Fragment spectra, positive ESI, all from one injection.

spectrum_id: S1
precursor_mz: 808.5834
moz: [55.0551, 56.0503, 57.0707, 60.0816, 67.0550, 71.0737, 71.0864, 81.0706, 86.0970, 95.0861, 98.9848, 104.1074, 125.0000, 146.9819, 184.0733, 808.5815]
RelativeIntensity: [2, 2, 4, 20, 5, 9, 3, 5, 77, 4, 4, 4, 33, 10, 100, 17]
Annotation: Tentative composition C44H84NNaO8P+. Likely class: Glycerophospholipids. Confidence 0.52. It comes off at 10.7 min.
Fragment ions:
- 60.0816 C3H10N+
- 67.0550 C5H7+
- 81.0706 C6H9+
- 86.0970 C5H12N+
- 104.1074 C5H14NO+
- 146.9819 C2H5NaO4P+
- 808.5815 C44H84NNaO8P+ precursor

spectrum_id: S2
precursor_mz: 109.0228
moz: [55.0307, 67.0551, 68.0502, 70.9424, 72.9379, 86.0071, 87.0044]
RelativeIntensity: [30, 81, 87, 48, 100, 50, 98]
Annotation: Likely inorganic or metal-containing ion. A better scan would help confirm this. Confidence 0.78. It comes off at 10.7 min.

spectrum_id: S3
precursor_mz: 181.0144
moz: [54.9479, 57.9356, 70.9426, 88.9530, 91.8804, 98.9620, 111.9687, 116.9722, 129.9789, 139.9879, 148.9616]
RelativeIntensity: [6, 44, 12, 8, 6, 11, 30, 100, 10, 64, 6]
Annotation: Likely inorganic or metal-containing ion. Confidence 0.80. It comes off at 10.7 min.

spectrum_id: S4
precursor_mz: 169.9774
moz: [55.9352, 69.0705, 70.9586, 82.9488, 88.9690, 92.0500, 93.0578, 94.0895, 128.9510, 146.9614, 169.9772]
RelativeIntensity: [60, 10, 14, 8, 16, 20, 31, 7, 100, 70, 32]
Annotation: Likely inorganic or metal-containing ion. Confidence 0.80. It comes off at 10.7 min.

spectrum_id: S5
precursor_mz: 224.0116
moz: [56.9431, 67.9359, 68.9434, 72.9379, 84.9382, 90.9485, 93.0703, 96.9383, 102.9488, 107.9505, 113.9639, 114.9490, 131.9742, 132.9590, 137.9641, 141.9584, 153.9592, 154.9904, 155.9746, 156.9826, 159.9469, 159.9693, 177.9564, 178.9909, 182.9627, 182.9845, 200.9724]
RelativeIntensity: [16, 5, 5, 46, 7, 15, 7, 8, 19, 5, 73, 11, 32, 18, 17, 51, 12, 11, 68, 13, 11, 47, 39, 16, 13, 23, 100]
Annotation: Likely inorganic or metal-containing ion. Confidence 0.80. It comes off at 10.7 min.

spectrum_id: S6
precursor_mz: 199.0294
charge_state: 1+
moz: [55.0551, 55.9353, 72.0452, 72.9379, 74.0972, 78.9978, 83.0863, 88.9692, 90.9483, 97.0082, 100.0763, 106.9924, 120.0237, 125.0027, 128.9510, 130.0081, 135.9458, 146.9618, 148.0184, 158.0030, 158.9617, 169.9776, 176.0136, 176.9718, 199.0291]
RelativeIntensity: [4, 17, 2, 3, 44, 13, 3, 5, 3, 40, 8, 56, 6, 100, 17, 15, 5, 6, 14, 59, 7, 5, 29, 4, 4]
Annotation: No confident match or formula. It comes off at 10.7 min.

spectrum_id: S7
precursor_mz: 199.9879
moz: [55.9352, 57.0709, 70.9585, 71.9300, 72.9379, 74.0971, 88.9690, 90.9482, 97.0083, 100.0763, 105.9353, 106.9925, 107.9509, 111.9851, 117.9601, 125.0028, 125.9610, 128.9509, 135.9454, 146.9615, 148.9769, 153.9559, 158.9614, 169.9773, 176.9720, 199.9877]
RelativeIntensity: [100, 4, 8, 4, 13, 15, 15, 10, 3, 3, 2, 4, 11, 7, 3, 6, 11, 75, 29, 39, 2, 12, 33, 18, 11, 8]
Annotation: Likely inorganic or metal-containing ion. Confidence 0.80. It comes off at 10.7 min.

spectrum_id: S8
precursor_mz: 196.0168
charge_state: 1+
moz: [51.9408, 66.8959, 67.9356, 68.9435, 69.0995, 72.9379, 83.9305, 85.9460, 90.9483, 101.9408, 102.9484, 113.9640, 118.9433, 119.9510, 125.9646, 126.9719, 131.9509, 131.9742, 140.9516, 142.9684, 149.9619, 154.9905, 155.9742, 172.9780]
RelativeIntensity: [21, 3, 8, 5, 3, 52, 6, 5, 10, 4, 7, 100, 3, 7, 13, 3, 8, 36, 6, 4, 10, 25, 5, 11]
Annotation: Likely inorganic or metal-containing ion. Confidence 0.80. It comes off at 10.7 min.

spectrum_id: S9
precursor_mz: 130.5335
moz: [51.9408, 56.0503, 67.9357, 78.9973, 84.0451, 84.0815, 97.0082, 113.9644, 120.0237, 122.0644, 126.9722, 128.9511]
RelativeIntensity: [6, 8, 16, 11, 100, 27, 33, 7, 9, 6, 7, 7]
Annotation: Unassigned. It comes off at 10.7 min.

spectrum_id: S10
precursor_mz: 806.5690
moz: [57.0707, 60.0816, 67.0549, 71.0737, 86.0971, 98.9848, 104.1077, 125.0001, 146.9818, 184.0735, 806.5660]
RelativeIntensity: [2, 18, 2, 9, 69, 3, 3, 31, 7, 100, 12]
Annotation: Probably PC 38:6, C46H80NO8P, as [M+H]+. Confidence 0.81. It comes off at 10.8 min.
Fragment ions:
- 60.0816 C3H10N+
- 86.0971 C5H12N+
- 125.0001 C2H6O4P+
- 184.0735 C5H15NO4P+
- 806.5660 C46H81NO8P+ precursor

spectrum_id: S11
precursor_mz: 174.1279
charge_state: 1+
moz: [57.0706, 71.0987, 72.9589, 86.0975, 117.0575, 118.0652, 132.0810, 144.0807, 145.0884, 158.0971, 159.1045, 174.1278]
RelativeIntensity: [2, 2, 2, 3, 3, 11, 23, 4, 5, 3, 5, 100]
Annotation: [M+H]+ of C12H15N, probably 2,2,4-Trimethyl-1,2-dihydroquinoline, CC1=CC(C)(C)Nc2ccccc21. Likely class: Quinolines and derivatives. Confidence 0.85. It comes off at 10.8 min.
Fragment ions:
- 57.0706 C4H9+
- 86.0975 C5H12N+ (loss of C7H4)
- 117.0575 C8H7N+•
- 118.0652 C8H8N+ (loss of C4H8)
- 132.0810 C9H10N+ (loss of C3H6)
- 144.0807 C10H10N+ (loss of C2H6)
- 145.0884 C10H11N+•
- 158.0971 C11H12N+ (loss of CH4)
- 159.1045 C11H13N+•
- 174.1278 C12H16N+ precursor
Chance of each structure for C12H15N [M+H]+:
- 2,2,4-Trimethyl-1,2-dihydroquinoline, CC1=CC(C)(C)Nc2ccccc21: 0.85
- other: 0.15

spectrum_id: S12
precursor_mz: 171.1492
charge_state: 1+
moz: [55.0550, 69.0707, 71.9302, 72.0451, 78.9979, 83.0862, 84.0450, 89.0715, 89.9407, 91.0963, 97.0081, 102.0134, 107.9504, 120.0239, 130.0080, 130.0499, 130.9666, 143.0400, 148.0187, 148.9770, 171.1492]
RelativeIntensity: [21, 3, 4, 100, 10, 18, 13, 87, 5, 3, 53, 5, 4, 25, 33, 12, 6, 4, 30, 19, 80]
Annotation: Likely formula C9H18N2O ([M+H]+, ion C9H19N2O+). Confidence 0.79. It comes off at 10.8 min.
Fragment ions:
- 55.0550 C4H7+
- 72.0451 C3H6NO+ (loss of C6H13N)
- 83.0862 C6H11+ (loss of C3H8N2O)
- 84.0450 C4H6NO+ (loss of C5H13N)
- 89.0715 C3H9N2O+ (loss of C6H10)
- 171.1492 C9H19N2O+ precursor
Chance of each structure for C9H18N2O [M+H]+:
- 3-Cyclohexyl-1,1-dimethylurea, CN(C)C(=O)NC1CCCCC1: 0.43
- other: 0.57

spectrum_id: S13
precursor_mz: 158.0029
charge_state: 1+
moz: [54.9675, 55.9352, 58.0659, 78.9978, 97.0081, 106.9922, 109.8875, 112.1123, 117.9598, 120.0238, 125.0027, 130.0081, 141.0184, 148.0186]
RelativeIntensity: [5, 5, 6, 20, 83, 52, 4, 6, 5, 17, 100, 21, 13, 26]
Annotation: Precursor loses CO to 130.0081. It comes off at 10.8 min.

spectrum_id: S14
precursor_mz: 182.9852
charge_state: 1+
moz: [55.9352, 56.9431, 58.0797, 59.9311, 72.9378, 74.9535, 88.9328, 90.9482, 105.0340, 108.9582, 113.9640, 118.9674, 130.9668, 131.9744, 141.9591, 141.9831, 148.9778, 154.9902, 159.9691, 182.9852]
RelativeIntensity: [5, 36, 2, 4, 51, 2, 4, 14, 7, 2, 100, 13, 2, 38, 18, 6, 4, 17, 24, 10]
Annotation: Likely inorganic or metal-containing ion. Confidence 0.80. It comes off at 10.8 min.

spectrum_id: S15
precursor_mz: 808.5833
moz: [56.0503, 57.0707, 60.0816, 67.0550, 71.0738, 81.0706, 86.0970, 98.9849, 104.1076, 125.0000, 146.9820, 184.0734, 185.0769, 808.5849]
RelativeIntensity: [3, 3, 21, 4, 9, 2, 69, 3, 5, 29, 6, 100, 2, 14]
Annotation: Tentative composition C44H84NNaO8P+. Confidence 0.52. It comes off at 10.8 min.
Fragment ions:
- 60.0816 C3H10N+
- 86.0970 C5H12N+
- 104.1076 C5H14NO+
- 146.9820 C2H5NaO4P+
- 808.5849 C44H84NNaO8P+ precursor

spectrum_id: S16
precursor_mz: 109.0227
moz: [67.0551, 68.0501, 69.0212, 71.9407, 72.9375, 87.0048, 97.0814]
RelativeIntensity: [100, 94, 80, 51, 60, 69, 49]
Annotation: Likely inorganic or metal-containing ion. A better scan would help confirm this. Confidence 0.78. It comes off at 10.8 min.

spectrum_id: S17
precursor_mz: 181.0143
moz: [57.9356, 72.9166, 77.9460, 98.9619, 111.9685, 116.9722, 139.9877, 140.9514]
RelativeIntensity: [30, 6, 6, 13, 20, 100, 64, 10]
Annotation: Likely inorganic or metal-containing ion. Confidence 0.80. It comes off at 10.8 min.

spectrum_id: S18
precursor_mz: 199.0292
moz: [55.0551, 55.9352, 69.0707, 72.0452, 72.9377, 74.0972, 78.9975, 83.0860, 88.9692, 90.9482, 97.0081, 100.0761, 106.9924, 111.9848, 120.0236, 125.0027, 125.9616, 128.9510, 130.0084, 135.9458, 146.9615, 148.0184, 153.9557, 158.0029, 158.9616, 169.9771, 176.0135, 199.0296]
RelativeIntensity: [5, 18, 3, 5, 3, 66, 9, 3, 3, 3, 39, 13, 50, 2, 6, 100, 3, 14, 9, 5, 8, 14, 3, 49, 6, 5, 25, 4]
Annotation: By mass alone: 55.0551 C4H7+. It comes off at 10.8 min.

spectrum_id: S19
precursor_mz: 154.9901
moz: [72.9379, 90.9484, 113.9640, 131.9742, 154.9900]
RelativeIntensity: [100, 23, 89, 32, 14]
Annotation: Likely inorganic or metal-containing ion. Confidence 0.80. It comes off at 10.8 min.

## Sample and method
Sample origin: Mus musculus domesticus
Instrument: Q Exactive
Material: serum
Project: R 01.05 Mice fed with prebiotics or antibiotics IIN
